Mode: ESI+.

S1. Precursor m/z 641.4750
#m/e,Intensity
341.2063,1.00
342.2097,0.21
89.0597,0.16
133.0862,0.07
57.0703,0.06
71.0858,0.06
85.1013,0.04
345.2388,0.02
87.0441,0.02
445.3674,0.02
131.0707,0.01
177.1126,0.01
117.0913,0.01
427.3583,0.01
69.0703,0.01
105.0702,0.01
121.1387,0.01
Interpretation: Formula candidates: C35H65N2O8+ 0.19. Low-mass fragments fit 133.0862 C6H13O3+, 89.0597 C4H9O2+, 71.0858 C5H11+, 57.0703 C4H9+. Elutes at 5.9 min.

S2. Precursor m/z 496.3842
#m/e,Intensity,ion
103.0390,1.00,C4H7O3+
57.0704,0.48,C4H9+
71.0858,0.44,C5H11+
89.0598,0.32,C4H9O2+
85.1013,0.31,C6H13+
59.0496,0.20,C3H7O+
133.0862,0.18,C6H13O3+
87.0442,0.18,C4H7O2+
103.0755,0.15,C5H11O2+
147.1018,0.13,C7H15O3+
147.0654,0.10,C6H11O4+
131.0707,0.10,C6H11O3+
297.1547,0.10,C12H25O8+ (C13H29N lost)
155.0106,0.08,
177.1125,0.06,C8H17O4+
251.1485,0.05,C11H23O6+
175.0967,0.05,C8H15O4+
69.0702,0.05,C5H9+
98.9843,0.05,
241.2162,0.05,C15H29O2+
70.0654,0.05,
111.1170,0.04,C8H15+
191.0919,0.04,C8H15O5+
104.0424,0.04,
165.1119,0.04,
207.1230,0.04,
99.1168,0.04,
83.0856,0.03,
Interpretation: Tentatively CCCCCCCCCCCCCOCCOCCOCCOCCOCCOCC(=O)O or a related isomer (C25H50O8, [M+NH4]+). Likely class: Carboxylic acids and derivatives. Elutes at 6.0 min.
Ranked candidates for C25H50O8 [M+NH4]+: CCCCCCCCCCCCCOCCOCCOCCOCCOCCOCC(=O)O, p=59% | something else, p=41%

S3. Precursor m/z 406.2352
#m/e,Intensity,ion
406.2354,1.00,C24H33NNaO3+ precursor
163.0965,0.27,
209.1022,0.19,
103.0391,0.19,C4H7O3+
57.0703,0.16,C4H9+
71.0859,0.15,C5H11+
59.0496,0.12,C3H7O+
85.1012,0.11,C6H13+
87.0441,0.11,C4H7O2+
89.0597,0.11,
191.0917,0.10,
103.0754,0.07,C5H11O2+
195.1231,0.05,
133.0863,0.05,
147.1015,0.04,C7H15O3+
77.0599,0.04,C3H9O2+
391.3052,0.03,
91.8895,0.03,
91.8867,0.03,
131.0707,0.03,C6H11O3+
145.1336,0.02,
69.0701,0.02,C5H9+
107.0703,0.02,C4H11O3+
111.1171,0.02,C8H15+
391.3429,0.02,
83.0856,0.02,C6H11+
164.2064,0.01,
218.0974,0.01,C16H12N+ (C8H21NaO3 lost)
Interpretation: Tentatively guineensine, CC(C)CNC(=O)C=CC=CCCCCCCC=Cc1ccc2c(c1)OCO2 or a related isomer (C24H33NO3, [M+Na]+). Likely class: Benzodioxoles. This ion alone may not settle the call. Elutes at 6.2 min.

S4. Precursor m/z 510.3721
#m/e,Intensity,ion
142.0267,1.00,C2H9NO4P+
89.0598,0.42,
133.0865,0.23,
85.1015,0.22,C6H13+
90.9768,0.21,
57.0705,0.21,C4H9+
142.9393,0.18,
71.0860,0.17,C5H11+
369.3527,0.15,C27H45+ (C2H8NO4P lost)
81.0701,0.12,C6H9+
370.3566,0.10,
177.1128,0.09,
93.0700,0.08,C7H9+
109.1015,0.08,C8H13+
237.8835,0.07,
283.1756,0.07,
161.1327,0.07,C12H17+
121.1014,0.06,C9H13+
211.1088,0.06,C8H20O4P+
289.2270,0.06,
87.0443,0.06,
83.0859,0.06,C6H11+
186.8157,0.06,
67.0548,0.06,C5H7+
147.1174,0.06,C11H15+
78.9777,0.06,
173.1198,0.06,
83.0080,0.06,
Interpretation: Tentatively CC(C)CCCC(C)C1CCC2C3CC=C4CC(OP(=O)(O)OCCN)CCC4(C)C3CCC12C or a related isomer (C29H52NO4P, [M+H]+). Likely class: Steroids and steroid derivatives. Elutes at 6.4 min.
Ranked candidates for C29H52NO4P [M+H]+: CC(C)CCCC(C)C1CCC2C3CC=C4CC(OP(=O)(O)OCCN)CCC4(C)C3CCC12C, p=19% | something else, p=81%

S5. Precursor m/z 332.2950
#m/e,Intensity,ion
149.0599,1.00,
332.2948,0.68,C22H38NO+ precursor
121.1013,0.41,C9H13+
57.0704,0.37,C4H9+
67.0546,0.35,C5H7+
95.0856,0.33,C7H11+
93.0699,0.31,C7H9+
81.0701,0.30,C6H9+
79.0544,0.26,C6H7+
135.1172,0.26,C10H15+ (C12H23NO lost)
107.0857,0.26,C8H11+
109.1013,0.21,C8H13+
69.0702,0.16,C5H9+
119.0859,0.13,C9H11+
128.9538,0.11,
55.0547,0.10,C4H7+
83.0857,0.09,C6H11+
74.0967,0.09,C4H12N+
233.2266,0.09,C17H29+ (C5H9NO lost)
91.0543,0.09,C7H7+
150.0633,0.08,
128.1074,0.08,C7H14NO+
105.0337,0.07,C7H5O+
98.0602,0.07,C5H8NO+
97.0650,0.07,C6H9O+
123.1171,0.06,C9H15+
147.1170,0.06,C11H15+ (C11H23NO lost)
122.1048,0.05,
Interpretation: The ion is C22H38NO+. Elutes at 6.7 min.

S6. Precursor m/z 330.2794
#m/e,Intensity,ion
149.0599,1.00,
98.0601,0.72,C5H8NO+
330.2794,0.61,C22H36NO+ precursor
98.9842,0.28,
81.0700,0.26,C6H9+
72.0811,0.25,C4H10N+
57.0704,0.24,C4H9+
121.1015,0.21,C9H13+
107.0857,0.20,C8H11+
95.0856,0.16,C7H11+
93.0700,0.16,C7H9+
126.0917,0.16,C7H12NO+
79.0544,0.15,C6H7+
67.0546,0.14,C5H7+
119.0858,0.14,C9H11+
55.0548,0.14,C4H7+
135.1171,0.13,C10H15+ (C12H21NO lost)
69.0702,0.11,C5H9+
109.1014,0.11,C8H13+
105.0700,0.11,C8H9+
123.1170,0.10,C9H15+
91.0543,0.10,C7H7+
133.1014,0.10,C10H13+ (C12H23NO lost)
70.0655,0.08,C4H8N+
83.0857,0.07,C6H11+
97.0649,0.06,C6H9O+
207.1246,0.05,
147.0807,0.05,C10H11O+ (C12H25N lost)
Interpretation: The ion is C22H36NO+. A better scan would help confirm this. Elutes at 6.7 min.

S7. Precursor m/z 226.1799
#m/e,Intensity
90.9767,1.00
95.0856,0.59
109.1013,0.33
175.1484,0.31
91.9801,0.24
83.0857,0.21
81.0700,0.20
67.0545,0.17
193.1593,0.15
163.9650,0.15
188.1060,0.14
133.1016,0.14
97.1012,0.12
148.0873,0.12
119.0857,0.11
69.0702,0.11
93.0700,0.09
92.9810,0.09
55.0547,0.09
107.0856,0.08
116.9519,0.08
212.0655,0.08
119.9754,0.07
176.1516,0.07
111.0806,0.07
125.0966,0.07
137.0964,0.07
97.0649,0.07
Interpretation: Best ion formula, uncertain: C13H24NO2+. Elutes at 6.9 min.

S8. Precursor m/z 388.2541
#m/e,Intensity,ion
89.0597,1.00,C4H9O2+
133.0862,0.72,C6H13O3+
184.8896,0.23,
111.0442,0.14,C6H7O2+
177.1122,0.14,C8H17O4+
147.0654,0.14,C6H11O4+
129.0550,0.12,C6H9O3+
371.2278,0.11,C16H35O9+ (NH3 lost)
95.0857,0.10,C7H11+
252.8759,0.09,
71.0857,0.08,C5H11+
388.2535,0.07,C16H38NO9+ precursor
208.1565,0.06,
318.6580,0.06,
249.0748,0.06,
384.8843,0.06,
90.0629,0.06,
145.8450,0.05,
241.9041,0.05,
151.1399,0.05,
120.9231,0.05,
178.9923,0.05,
57.0703,0.04,C4H9+
62.9496,0.04,
Interpretation: Likely Octaethylene glycol, OCCOCCOCCOCCOCCOCCOCCOCCO or a close isomer (C16H34O9, [M+NH4]+). Likely class: Organooxygen compounds. Elutes at 7.4 min.
Ranked candidates for C16H34O9 [M+NH4]+: Octaethylene glycol, OCCOCCOCCOCCOCCOCCOCCOCCO, p=43% | something else, p=57%

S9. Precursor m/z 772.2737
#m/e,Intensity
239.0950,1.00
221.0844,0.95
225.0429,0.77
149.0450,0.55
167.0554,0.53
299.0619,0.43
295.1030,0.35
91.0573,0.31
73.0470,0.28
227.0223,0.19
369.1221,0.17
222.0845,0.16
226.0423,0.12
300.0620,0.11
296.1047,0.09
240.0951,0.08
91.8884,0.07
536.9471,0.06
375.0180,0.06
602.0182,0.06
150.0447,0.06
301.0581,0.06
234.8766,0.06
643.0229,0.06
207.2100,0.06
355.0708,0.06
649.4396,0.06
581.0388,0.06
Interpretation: Reads as siloxane background ion. Elutes at 7.5 min.

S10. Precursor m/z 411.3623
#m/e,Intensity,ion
411.3620,1.00,C29H47O+ precursor
83.0857,0.36,C6H11+
81.0701,0.34,C6H9+
95.0856,0.24,C7H11+
69.0702,0.17,C5H9+
97.0649,0.16,C6H9O+
109.0649,0.15,C7H9O+
109.1014,0.12,C8H13+
91.8890,0.11,
55.0547,0.11,C4H7+
57.0703,0.10,C4H9+
135.1172,0.10,C10H15+
177.1641,0.09,C13H21+
163.1479,0.09,C12H19+
97.1013,0.08,C7H13+
71.0859,0.07,C5H11+
123.0805,0.07,C8H11O+
107.0857,0.07,C8H11+
111.1169,0.07,C8H15+
388.3923,0.07,
404.2097,0.07,
174.2093,0.06,
121.1010,0.06,C9H13+
105.0702,0.06,C8H9+
175.1122,0.05,C12H15O+
60.0315,0.05,
72.9611,0.05,
147.0642,0.05,
Interpretation: Tentatively Stigmasta-4,22-dien-3-one, CCC(C=CC(C)C1CCC2C3CCC4=CC(=O)CCC4(C)C3CCC12C)C(C)C (C29H46O, [M+H]+). Likely class: Steroids and steroid derivatives. Elutes at 7.7 min.
Ranked candidates for C29H46O [M+H]+: Stigmasta-4,22-dien-3-one, CCC(C=CC(C)C1CCC2C3CCC4=CC(=O)CCC4(C)C3CCC12C)C(C)C, p=53% | something else, p=47%

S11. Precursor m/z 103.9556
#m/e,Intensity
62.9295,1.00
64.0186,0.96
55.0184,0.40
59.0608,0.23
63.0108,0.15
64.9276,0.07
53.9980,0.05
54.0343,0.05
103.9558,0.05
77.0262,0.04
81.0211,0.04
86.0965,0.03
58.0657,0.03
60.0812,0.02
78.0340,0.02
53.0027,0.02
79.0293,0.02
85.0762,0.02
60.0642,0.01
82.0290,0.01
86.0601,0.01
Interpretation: No confident match or formula. Elutes at 8.2 min.

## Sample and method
Source: Homo sapiens
Instrument: Q Exactive
Study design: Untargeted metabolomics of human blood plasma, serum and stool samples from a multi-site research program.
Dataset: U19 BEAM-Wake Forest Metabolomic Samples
Keywords: Serum, Plasma, Fecal
MassIVE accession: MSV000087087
